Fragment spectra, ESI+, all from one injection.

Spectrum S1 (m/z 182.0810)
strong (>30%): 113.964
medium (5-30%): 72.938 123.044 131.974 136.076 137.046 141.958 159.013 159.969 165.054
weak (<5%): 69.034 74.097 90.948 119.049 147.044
The ion is C9H12NO3+. Some main peaks are unassigned, so the spectrum may be mixed. Elutes at 0.3 min.

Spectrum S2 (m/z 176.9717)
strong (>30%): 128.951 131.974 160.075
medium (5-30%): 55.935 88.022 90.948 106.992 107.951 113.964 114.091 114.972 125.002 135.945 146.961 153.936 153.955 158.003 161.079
Likely iron adduct ion: FeC3H7NO4+. Elutes at 0.4 min.

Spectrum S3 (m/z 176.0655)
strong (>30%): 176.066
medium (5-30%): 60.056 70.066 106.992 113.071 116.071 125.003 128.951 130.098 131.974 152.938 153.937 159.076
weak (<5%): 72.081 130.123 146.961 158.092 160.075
Fragments with one fitting formula: 113.071 C5H9N2O+. Elutes at 0.4 min.

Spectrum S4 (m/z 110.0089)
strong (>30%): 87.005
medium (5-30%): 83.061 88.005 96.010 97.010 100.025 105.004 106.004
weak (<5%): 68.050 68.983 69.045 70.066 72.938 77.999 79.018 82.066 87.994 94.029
Likely magnesium adduct ion: MgC3H4NO2+. Elutes at 0.4 min.

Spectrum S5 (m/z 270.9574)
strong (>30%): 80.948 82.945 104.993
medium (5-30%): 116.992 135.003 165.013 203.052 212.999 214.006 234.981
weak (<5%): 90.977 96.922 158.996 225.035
Likely inorganic or metal-containing ion. This scan alone may not settle the call. Elutes at 0.3 min.

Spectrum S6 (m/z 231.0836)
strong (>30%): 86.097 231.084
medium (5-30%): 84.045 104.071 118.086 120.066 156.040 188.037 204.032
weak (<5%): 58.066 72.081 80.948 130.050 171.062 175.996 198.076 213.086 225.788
Fragments with one fitting formula: 120.066 C4H10NO3+. Elutes at 0.3 min.

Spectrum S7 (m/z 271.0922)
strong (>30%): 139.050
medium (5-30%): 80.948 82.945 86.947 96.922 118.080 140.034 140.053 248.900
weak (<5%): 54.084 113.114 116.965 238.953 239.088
Best ion formula, uncertain: C11H15N2O6+. The call may need more than this one scan. Elutes at 0.4 min.
Peak formulas, by exact mass: 139.050 = C6H7N2O2+ | 140.034 = C6H6NO3+

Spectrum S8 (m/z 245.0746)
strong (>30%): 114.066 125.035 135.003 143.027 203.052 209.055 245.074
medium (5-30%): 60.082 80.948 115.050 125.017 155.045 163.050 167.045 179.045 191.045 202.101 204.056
C7H14N2NaO6+; most likely C7H14N2O6 as [M+Na]+. No structure assigned. This ion alone may not settle the call. Elutes at 0.3 min.
Peak formulas, by exact mass: 60.082 = C3H10N+ | 115.050 = C4H7N2O2+ | 125.035 = C5H5N2O2+ | 135.003 = C2H3N2O5+ | 155.045 = C6H7N2O3+ | 167.045 = C7H7N2O3+ | 203.052 = C6H12NaO6+ | 245.074 = C7H14N2NaO6+ precursor

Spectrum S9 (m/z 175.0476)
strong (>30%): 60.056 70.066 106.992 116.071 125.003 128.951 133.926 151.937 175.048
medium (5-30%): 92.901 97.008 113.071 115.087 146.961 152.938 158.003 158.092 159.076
Best ion formula, uncertain: C7H8N2NaO2+. This ion alone may not settle the call. Some main peaks are unassigned, so the spectrum may be mixed. Elutes at 0.4 min.

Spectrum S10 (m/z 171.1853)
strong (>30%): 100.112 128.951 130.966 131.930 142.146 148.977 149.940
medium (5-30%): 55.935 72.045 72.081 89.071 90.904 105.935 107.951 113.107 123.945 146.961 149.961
C10H23N2+; most likely C10H22N2 as [M+H]+. No structure assigned. Some main peaks are unassigned, so the spectrum may be mixed. Elutes at 0.5 min.

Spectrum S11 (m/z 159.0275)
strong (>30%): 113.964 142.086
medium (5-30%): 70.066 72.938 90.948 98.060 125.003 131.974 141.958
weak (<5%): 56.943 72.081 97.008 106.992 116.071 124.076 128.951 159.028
Likely inorganic or metal-containing ion. This scan alone may not settle the call. Elutes at 0.3 min.

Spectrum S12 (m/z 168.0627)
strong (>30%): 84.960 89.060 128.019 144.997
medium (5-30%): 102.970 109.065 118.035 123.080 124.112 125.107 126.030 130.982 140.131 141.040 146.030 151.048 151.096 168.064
The ion is C6H11NNaO3+. This ion alone may not settle the call. Some main peaks are unassigned, so the spectrum may be mixed. Elutes at 0.4 min.

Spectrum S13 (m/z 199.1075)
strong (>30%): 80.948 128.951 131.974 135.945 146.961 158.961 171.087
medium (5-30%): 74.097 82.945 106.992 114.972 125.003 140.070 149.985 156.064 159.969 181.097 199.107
C9H15N2O3+; most likely C9H14N2O3 as [M+H]+. No structure assigned. Some main peaks are unassigned, so the spectrum may be mixed. Elutes at 0.5 min.

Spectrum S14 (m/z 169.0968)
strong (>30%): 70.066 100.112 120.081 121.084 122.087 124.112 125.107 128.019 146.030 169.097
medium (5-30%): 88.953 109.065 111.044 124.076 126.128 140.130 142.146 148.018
The ion is C8H13N2O2+. Elutes at 0.5 min.

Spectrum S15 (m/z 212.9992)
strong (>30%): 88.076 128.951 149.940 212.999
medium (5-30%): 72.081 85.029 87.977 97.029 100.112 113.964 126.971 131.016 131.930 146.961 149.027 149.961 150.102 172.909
Likely inorganic or metal-containing ion. Elutes at 0.3 min.

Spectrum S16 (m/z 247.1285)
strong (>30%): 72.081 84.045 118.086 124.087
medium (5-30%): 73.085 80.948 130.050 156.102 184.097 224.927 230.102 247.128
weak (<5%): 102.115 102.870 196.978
Tentatively gamma-glutamylvaline, CC(C)C(NC(=O)CCC(N)C(=O)O)C(=O)O (C10H18N2O5, [M+H]+). Class: Carboxylic acids and derivatives. Elutes at 0.5 min.
Candidates for C10H18N2O5 [M+H]+, with the chance of each: gamma-glutamylvaline, CC(C)C(NC(=O)CCC(N)C(=O)O)C(=O)O (0.69) | 2-amino-5-[[(1S)-1-carboxybutyl]amino]-5-oxopentanoic acid, CCCC(NC(=O)CCC(N)C(=O)O)C(=O)O (0.04) | none of these (0.27)
Peak formulas, by exact mass: 72.081 = C4H10N+ | 84.045 = C4H6NO+ | 118.086 = C5H12NO2+ | 130.050 = C5H8NO3+ | 156.102 = C8H14NO2+ | 184.097 = C9H14NO3+ | 230.102 = C10H16NO5+ | 247.128 = C10H19N2O5+ precursor

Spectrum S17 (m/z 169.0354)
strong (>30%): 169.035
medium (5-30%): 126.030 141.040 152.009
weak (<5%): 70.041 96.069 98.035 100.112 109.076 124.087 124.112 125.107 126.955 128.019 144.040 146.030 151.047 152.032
[M+H]+ of C5H4N4O3, probably Uric acid, O=c1[nH]c(=O)c2[nH]c(O)nc2[nH]1. Elutes at 0.3 min.
Candidates for C5H4N4O3 [M+H]+, with the chance of each: Uric acid, O=c1[nH]c(=O)c2[nH]c(O)nc2[nH]1 (0.78) | 2,4-dihydro-1H-pyrazolo[4,3-d]pyrimidine-3,5,7-trione, O=c1[nH]c(=O)c2[nH][nH]c(=O)c2[nH]1 (0.05) | none of these (0.17)
Peak formulas, by exact mass: 98.035 = C3H4N3O+ | 126.030 = C4H4N3O2+ | 141.040 = C4H5N4O2+ | 169.035 = C5H5N4O3+ precursor

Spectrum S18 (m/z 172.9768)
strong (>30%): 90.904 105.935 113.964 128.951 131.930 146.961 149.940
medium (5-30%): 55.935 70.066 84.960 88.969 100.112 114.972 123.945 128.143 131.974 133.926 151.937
Likely inorganic or metal-containing ion. Elutes at 0.3 min.

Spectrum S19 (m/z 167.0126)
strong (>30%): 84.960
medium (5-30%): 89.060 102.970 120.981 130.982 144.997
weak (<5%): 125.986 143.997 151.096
Likely inorganic or metal-containing ion. Elutes at 0.4 min.

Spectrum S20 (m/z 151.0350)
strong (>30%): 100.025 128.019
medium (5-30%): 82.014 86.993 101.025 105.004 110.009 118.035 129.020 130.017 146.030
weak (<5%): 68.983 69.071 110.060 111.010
Likely magnesium adduct ion: MgC5H7N2O2+. Elutes at 0.5 min.

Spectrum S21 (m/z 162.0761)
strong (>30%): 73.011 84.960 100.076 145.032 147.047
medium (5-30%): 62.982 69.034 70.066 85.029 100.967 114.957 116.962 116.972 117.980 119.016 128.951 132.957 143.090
Best ion formula, uncertain: C6H12NO4+. Some main peaks are unassigned, so the spectrum may be mixed. Elutes at 0.4 min.

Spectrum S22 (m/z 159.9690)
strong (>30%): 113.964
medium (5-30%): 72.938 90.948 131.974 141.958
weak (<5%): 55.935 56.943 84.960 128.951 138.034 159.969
Likely inorganic or metal-containing ion. Elutes at 0.4 min.

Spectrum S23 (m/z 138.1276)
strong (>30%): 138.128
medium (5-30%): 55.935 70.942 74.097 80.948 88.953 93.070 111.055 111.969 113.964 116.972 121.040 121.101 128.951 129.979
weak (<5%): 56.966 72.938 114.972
The ion is C9H16N+. Elutes at 0.5 min.

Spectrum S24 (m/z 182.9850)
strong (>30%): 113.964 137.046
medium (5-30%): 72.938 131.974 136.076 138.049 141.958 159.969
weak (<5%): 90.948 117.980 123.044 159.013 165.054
Likely inorganic or metal-containing ion. Elutes at 0.3 min.

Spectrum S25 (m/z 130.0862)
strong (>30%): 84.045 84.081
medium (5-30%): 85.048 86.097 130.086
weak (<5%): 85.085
Tentatively Pipecolic acid, O=C(O)C1CCCCN1 (C6H11NO2, [M+H]+). Class: Carboxylic acids and derivatives. Elutes at 0.3 min.
Candidates for C6H11NO2 [M+H]+, with the chance of each: Pipecolic acid, O=C(O)C1CCCCN1 (0.68) | none of these (0.32)
Peak formulas, by exact mass: 84.045 = C4H6NO+ | 84.081 = C5H10N+ | 86.097 = C5H12N+ | 130.086 = C6H12NO2+ precursor

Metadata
Source: Homo sapiens
Acquired on: Q Exactive
Run details: material: blood plasma
Project: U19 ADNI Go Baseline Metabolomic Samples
Tags: plasma
